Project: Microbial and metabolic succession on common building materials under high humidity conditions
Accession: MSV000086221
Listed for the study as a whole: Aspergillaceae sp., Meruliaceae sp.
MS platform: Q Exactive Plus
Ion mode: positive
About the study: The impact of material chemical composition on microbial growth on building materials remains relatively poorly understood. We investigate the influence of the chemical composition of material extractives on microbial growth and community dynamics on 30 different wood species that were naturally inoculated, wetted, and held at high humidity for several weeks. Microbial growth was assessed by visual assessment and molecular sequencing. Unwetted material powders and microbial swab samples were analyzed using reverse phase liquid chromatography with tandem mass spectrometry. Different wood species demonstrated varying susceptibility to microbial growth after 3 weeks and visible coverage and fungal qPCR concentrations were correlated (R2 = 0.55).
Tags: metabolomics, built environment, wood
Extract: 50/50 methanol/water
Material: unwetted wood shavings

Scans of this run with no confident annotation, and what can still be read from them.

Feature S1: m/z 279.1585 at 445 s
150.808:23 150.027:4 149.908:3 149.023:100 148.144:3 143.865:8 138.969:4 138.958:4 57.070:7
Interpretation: Main product ions: 149.023 C8H5O3+, 57.070 C4H9+. Ion C16H23O4+, likely [M+H]+ of C16H22O4; structure open. Class: Benzene and substituted derivatives. (p = 0.84).
Ranked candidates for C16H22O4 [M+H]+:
  Dibutyl phthalate, CCCCOC(=O)c1ccccc1C(=O)OCCCC (0.44)
  Diisobutyl phthalate, CC(C)COC(=O)c1ccccc1C(=O)OCC(C)C (0.09)
  Octyl hydrogen phthalate, CCCCCCCCOC(=O)c1ccccc1C(=O)O (0.05)
  not listed (0.42)

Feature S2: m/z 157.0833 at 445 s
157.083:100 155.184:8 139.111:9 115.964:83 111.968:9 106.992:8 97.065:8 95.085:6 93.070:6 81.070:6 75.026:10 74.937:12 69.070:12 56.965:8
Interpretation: Tentative composition C6H14NaO3+. This scan alone may not settle the call.

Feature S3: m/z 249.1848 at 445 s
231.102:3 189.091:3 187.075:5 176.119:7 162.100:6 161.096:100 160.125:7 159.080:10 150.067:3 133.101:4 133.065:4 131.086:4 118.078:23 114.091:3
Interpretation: Ion C16H25O2+, likely [M+H]+ of C16H24O2; structure open. (p = 0.76)

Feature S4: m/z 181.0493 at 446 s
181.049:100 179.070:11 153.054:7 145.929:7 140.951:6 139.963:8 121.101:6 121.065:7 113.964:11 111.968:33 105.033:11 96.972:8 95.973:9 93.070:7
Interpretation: Neutral losses: CO to 153.054. The ion is C9H9O4+. This scan alone may not settle the call.

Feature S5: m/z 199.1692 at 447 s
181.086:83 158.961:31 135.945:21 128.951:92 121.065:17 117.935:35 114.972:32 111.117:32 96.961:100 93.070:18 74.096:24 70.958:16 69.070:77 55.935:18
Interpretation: Fragment formulas: 111.117 C8H15+, 93.070 C7H9+, 69.070 C5H9+. Ion C12H23O2+, likely [M+H]+ of C12H22O2; structure open. Some main peaks are unassigned, so the spectrum may be mixed.

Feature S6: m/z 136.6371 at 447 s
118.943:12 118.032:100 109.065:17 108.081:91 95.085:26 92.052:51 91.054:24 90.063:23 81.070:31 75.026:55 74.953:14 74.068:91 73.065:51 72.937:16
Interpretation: Not annotated.

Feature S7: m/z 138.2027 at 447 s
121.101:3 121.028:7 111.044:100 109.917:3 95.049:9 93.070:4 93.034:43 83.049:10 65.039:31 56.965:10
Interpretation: Unassigned.

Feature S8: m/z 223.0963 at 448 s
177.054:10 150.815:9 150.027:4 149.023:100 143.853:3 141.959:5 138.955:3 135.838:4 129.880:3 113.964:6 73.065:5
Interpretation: Tentatively Diethyl phthalate, CCOC(=O)c1ccccc1C(=O)OCC (C12H14O4, [M+H]+). Class: Benzene and substituted derivatives. (p = 0.60).
Ranked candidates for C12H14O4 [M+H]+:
  Diethyl phthalate, CCOC(=O)c1ccccc1C(=O)OCC (0.60)
  not listed (0.40)

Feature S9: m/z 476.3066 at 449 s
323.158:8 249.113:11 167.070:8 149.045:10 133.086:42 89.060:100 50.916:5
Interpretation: Likely decaethylene glycol, OCCOCCOCCOCCOCCOCCOCCOCCOCCOCCO (C20H42O11, [M+NH4]+). Class: Organooxygen compounds. (p = 0.83).
Ranked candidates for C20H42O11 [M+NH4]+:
  decaethylene glycol, OCCOCCOCCOCCOCCOCCOCCOCCOCCOCCO (0.83)
  COC(COCCOCCOCCOCCOCCOCCOCCOCCO)OC (0.04)
  not listed (0.13)

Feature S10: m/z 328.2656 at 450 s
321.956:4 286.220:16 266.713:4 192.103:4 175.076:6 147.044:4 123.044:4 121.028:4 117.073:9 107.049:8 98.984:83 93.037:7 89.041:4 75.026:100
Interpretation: Neutral losses: C3H6 to 286.220. Low-mass fragments fit 107.049 C7H7O+.

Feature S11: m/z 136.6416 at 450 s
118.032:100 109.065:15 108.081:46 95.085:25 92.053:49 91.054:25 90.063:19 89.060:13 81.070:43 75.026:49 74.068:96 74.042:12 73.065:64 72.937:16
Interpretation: Not annotated.

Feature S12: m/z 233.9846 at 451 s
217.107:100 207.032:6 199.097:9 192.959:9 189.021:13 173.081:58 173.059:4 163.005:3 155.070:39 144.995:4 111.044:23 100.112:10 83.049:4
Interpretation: Unassigned.

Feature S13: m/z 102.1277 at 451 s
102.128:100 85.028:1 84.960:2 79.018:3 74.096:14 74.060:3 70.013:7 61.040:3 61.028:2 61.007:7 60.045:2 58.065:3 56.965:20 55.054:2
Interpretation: Neutral losses: C2H4 to 74.096. The ion is C6H16N+.

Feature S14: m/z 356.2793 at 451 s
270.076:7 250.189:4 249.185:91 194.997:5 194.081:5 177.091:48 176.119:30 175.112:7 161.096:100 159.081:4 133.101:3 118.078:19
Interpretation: Fragment formulas: 177.091 C11H13O2+, 175.112 C12H15O+, 161.096 C11H13O+. Tentatively 1,4-bis(2-tert-butylperoxypropan-2-yl)benzene, CC(C)(C)OOC(C)(C)c1ccc(C(C)(C)OOC(C)(C)C)cc1 (C20H34O4, [M+NH4]+). (p = 0.57).
Ranked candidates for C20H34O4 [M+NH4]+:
  1,4-bis(2-tert-butylperoxypropan-2-yl)benzene, CC(C)(C)OOC(C)(C)c1ccc(C(C)(C)OOC(C)(C)C)cc1 (0.57)
  not listed (0.43)

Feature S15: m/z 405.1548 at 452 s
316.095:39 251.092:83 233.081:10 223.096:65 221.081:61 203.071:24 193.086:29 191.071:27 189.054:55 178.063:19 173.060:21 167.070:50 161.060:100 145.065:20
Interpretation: Ion C21H25O8+, likely [M+H]+ of C21H24O8; structure open. (p = 0.84)

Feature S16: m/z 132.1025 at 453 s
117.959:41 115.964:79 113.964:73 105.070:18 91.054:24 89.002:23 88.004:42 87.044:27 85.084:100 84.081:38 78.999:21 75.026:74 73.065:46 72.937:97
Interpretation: Neutral losses: C2H7N to 87.044. Low-mass fragments fit 87.044 C4H7O2+, 84.081 C5H10N+, 73.065 C4H9O+. Often a marker: 84.081 (lysine or pipecolate immonium); isomers are possible.

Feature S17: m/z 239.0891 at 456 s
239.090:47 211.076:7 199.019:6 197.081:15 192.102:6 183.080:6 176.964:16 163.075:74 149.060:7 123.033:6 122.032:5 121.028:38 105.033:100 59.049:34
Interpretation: Tentatively Lactone G (AA-DEG), O=C1CCCCC(=O)OCCOCCO1 (C10H16O5, [M+Na]+). This ion alone may not settle the call. (p = 0.57)

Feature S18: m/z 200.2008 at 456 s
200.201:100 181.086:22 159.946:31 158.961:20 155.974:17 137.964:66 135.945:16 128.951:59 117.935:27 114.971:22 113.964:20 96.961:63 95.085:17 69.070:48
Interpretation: Tentative composition C12H26NO+. This spectrum alone may not be enough to confirm it. Some main peaks are unassigned, so the spectrum may be mixed.

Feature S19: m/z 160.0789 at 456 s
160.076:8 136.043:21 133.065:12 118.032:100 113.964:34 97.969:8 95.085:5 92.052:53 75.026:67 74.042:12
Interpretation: Neutral losses: C3H6 to 118.032. Low-mass fragments fit 95.085 C7H11+. Ranked ion formulas (unconfirmed): C7H14NOS+ (50% of fragment height). Top candidate: [M+H]+ of C7H13NOS.

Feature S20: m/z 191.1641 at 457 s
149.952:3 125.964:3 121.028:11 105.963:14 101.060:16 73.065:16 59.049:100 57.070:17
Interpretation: Ion C10H23O3+, likely [M+H]+ of C10H22O3; structure open. Class: Organooxygen compounds. This scan alone may not settle the call. (p = 0.82)

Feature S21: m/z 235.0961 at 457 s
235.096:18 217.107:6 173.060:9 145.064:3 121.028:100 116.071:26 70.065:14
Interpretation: Low-mass fragments fit 116.071 C5H10NO2+, 70.065 C4H8N+.

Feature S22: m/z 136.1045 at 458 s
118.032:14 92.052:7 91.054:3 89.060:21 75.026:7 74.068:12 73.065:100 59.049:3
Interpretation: Likely 2-(2-Ethoxyethoxy)ethanol, CCOCCOCCO (C6H14O3, [M+H]+). Class: Organooxygen compounds. The selected precursor is its M+1 isotope peak. (p = 0.75)

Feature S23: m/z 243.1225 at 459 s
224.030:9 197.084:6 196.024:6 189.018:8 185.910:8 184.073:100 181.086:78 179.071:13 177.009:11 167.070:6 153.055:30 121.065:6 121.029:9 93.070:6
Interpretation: Low-mass fragments fit 121.065 C8H9O+, 93.070 C7H9+. Ranked ion formulas (unconfirmed): C12H19O5+ (51% of fragment height). Top candidate: [M+H]+ of C12H18O5.

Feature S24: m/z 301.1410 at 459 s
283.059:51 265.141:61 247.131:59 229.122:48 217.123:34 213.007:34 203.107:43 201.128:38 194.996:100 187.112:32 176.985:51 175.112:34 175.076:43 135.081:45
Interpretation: Main product ions: 229.122 C15H17O2+, 201.128 C14H17O+, 175.112 C12H15O+, 135.081 C9H11O+. Tentative composition C16H22NaO4+.

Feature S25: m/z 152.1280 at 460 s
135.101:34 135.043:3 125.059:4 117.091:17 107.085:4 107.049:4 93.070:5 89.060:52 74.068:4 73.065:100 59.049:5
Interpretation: Neutral losses: NH3 to 135.101, H2O + NH3 to 117.091. Tentatively 2-(2-Ethoxyethoxy)ethanol, CCOCCOCCO (C6H14O3, [M+NH4]+). Class: Organooxygen compounds. (p = 0.54).
Ranked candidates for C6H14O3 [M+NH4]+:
  2-(2-Ethoxyethoxy)ethanol, CCOCCOCCO (0.54)
  not listed (0.46)

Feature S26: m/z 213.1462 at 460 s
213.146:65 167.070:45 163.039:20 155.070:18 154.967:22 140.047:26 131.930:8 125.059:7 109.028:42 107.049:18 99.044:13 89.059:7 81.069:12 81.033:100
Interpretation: The ion is C10H22NaO3+. This ion alone may not settle the call.

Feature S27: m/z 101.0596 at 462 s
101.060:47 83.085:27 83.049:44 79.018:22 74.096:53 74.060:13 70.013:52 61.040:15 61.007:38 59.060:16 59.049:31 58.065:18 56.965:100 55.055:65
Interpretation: Neutral losses: H2O to 83.049, C2H2O to 59.049, CH2O2 to 55.055. Assigned ions: 83.049 C5H7O+, 59.049 C3H7O+, 55.055 C4H7+. The ion is C5H9O2+. May be an in-source fragment. Some main peaks are unassigned, so the spectrum may be mixed.

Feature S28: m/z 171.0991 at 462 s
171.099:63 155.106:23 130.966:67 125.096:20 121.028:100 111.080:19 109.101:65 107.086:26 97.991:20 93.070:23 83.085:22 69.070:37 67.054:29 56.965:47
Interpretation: The ion is C7H16NaO3+. This ion alone may not settle the call. Some main peaks are unassigned, so the spectrum may be mixed.

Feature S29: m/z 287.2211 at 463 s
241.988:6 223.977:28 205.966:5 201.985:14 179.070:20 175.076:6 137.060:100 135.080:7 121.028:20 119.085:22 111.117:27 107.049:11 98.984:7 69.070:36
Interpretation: Likely 2,2,4-Trimethyl-1,3-pentadienol diisobutyrate, CC(C)C(=O)OCC(C)(C)C(OC(=O)C(C)C)C(C)C (C16H30O4, [M+H]+). Class: Carboxylic acids and derivatives. This scan alone may not settle the call. (p = 0.88).
Ranked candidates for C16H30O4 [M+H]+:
  2,2,4-Trimethyl-1,3-pentadienol diisobutyrate, CC(C)C(=O)OCC(C)(C)C(OC(=O)C(C)C)C(C)C (0.88)
  not listed (0.12)
